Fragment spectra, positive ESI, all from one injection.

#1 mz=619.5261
(121.103,53)
(133.094,75)
(149.021,138)
(216.975,127)
(258.044,182)
(339.296,179)
(601.520,912) C39H69O4+ (H2O lost)
(619.528,999) C39H71O5+ (precursor)
Identity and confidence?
Ion formula probably C39H71O5+. Eluted at 470 s.

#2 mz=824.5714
(184.073,320) C5H15NO4P+
(641.513,60)
(675.542,171)
(681.552,92)
(752.521,381) C42H75NO8P+ (C4H8O lost)
(765.501,94) C43H74O9P+ (C3H9N lost)
(784.582,999)
(802.592,539)
(806.565,145) C46H81NO8P+ (H2O lost)
(824.576,873) C46H83NO9P+ (precursor)
What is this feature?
Ion formula probably C46H83NO9P+. A better scan would help confirm this. Confidence 0.56. Eluted at 315 s.

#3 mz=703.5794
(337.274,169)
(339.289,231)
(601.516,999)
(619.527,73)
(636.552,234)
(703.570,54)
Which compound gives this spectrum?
Candidate ion formulas, none certain: C39H79N2O8+, score 0.20. Eluted at 472 s.

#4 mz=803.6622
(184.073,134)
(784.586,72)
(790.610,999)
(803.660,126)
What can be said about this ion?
Ion formula probably C45H92N2O7P+. Much of the strong signal is not assigned to this ion. Eluted at 425 s.

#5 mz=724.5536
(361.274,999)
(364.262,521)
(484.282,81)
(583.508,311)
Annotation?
Candidate ion formulas, none certain: C45H74NO6+, score 0.09. Eluted at 403 s.

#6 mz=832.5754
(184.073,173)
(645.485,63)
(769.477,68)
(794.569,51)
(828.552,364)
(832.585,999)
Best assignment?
Ion formula probably C48H83NO8P+. Eluted at 370 s.

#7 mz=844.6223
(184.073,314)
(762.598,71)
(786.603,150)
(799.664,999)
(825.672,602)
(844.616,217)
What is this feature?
Ion formula probably C48H88NNaO7P+. This ion alone may not settle the call. Much of the strong signal is not assigned to this ion. Eluted at 463 s.

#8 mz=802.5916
(184.073,563) C5H15NO4P+
(622.476,79) C33H69NO7P+ (C11H16O2 lost)
(675.541,470)
(681.547,215) C40H76NO5P+•
(733.591,77)
(752.521,876)
(784.583,999) C44H83NO8P+ (H2O lost)
(802.593,656) C44H85NO9P+ (precursor)
Annotation?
Tentatively the lipid PC 36:2;O (C44H84NO9P, [M+H]+). Confidence 0.63. Eluted at 315 s.

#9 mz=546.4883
(143.015,77)
(147.043,88)
(165.054,213) C9H9O3+
(203.104,54)
(221.116,252) C13H17O3+
(259.167,279) C17H23O2+
(277.182,54)
(329.213,141)
(383.332,180)
(473.397,113) C31H53O3+ (C4H11N lost)
(508.544,278)
(515.408,295)
(529.460,999) C35H61O3+ (NH3 lost)
(532.427,54)
What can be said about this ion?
Ion formula probably C35H64NO3+. This ion alone may not settle the call. Confidence 0.89. Eluted at 506 s.

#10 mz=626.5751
(327.290,327) C20H39O3+
(339.289,274) C21H39O3+
(553.456,924)
(576.411,41)
(576.531,885) C37H70NO3+ (CH6O2 lost)
(589.458,111)
(589.529,669)
(591.531,999) C38H71O4+ (H2O + NH3 lost)
(626.568,270) C38H76NO5+ (precursor)
Identity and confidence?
Ion formula probably C38H76NO5+. A better scan would help confirm this. Confidence 0.75. Eluted at 496 s.

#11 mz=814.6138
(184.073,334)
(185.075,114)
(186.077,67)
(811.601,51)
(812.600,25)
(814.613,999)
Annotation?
Ion formula probably C45H86N2O8P+. Eluted at 423 s.

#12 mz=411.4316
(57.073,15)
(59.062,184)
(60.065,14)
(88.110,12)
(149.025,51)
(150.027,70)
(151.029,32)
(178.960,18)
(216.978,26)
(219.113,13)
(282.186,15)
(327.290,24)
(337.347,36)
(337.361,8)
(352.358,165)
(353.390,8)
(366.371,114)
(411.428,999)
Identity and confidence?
Ion formula probably C26H55N2O+. Eluted at 328 s.

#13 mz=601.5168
(67.059,17)
(95.082,7)
(121.103,74)
(123.115,23)
(133.099,20)
(135.118,31)
(157.098,7)
(163.113,18)
(165.090,73) C10H13O2+
(179.111,14)
(187.157,14)
(265.257,17)
(383.330,149) C27H43O+
(383.357,21)
(383.370,21) C28H47+
(429.372,159) C29H49O2+ (C10H20O2 lost)
(601.519,999) C39H69O4+ (precursor)
What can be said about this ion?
Ion formula probably C39H69O4+. Confidence 0.74. Eluted at 465 s.

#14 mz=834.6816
(184.073,49)
(264.268,59) C18H34N+
(361.273,13)
(614.622,36)
(632.633,124)
(650.643,13) C42H84NO3+ (C6H9NaO5 lost)
(794.685,302)
(812.614,236)
(812.682,188)
(834.677,999) C48H93NNaO8+ (precursor)
Identity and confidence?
Probably HexCer 42:1;O2, C48H93NO8, as [M+Na]+. This ion alone may not settle the call. Confidence 0.87. Eluted at 507 s.

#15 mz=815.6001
(184.073,999) C5H15NO4P+
(185.076,102)
Identity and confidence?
Tentatively the lipid SM 43:8;O2 (C48H83N2O6P, [M+H]+). Confidence 0.64. Eluted at 466 s.

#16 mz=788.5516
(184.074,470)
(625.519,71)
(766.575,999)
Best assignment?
Ion formula probably C44H80NNaO7P+. This ion alone may not settle the call. Eluted at 404 s.

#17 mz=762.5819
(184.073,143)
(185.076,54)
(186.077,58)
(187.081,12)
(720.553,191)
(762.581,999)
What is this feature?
Ion formula probably C43H82NNaO6P+. This ion alone may not settle the call. Eluted at 386 s.

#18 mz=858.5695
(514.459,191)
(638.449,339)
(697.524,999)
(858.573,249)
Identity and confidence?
Ion formula probably C50H76N5O7+. This ion alone may not settle the call. Confidence 0.57. Eluted at 324 s.

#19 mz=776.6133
(184.073,389) C5H15NO4P+
(337.275,54) C21H37O3+
(339.289,60) C21H39O3+
(601.517,549)
(619.530,41)
(636.553,121) C39H74NO5+ (C4H13O3P lost)
(703.570,45)
(772.619,999)
What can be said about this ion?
Ion formula probably C43H87NO8P+. Confidence 0.72. Eluted at 473 s.

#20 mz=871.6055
(88.114,79)
(577.517,123)
(829.579,999) C42H86O13P+ (CH2N2 lost)
(854.567,142)
Which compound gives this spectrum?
Ion formula probably C43H88N2O13P+. This ion alone may not settle the call. Confidence 0.51. Eluted at 342 s.

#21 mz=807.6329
(184.073,999) C5H15NO4P+
(185.076,55)
(385.273,95)
(602.521,42)
(623.499,42)
(624.502,217)
(748.510,596)
(784.583,70)
(804.998,42)
Annotation?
Tentatively the lipid SM 42:5;O2 (C47H87N2O6P, [M+H]+). Confidence 0.63. Eluted at 400 s.

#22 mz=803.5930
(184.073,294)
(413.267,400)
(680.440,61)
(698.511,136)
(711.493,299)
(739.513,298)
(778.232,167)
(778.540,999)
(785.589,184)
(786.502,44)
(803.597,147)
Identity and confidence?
Ion formula probably C44H85NO9P+. What was isolated is the M+1 isotope of that ion. Eluted at 326 s.

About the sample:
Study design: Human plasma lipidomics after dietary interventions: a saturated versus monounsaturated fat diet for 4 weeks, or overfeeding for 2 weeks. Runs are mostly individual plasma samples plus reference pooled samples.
Run type: pooled QC
Data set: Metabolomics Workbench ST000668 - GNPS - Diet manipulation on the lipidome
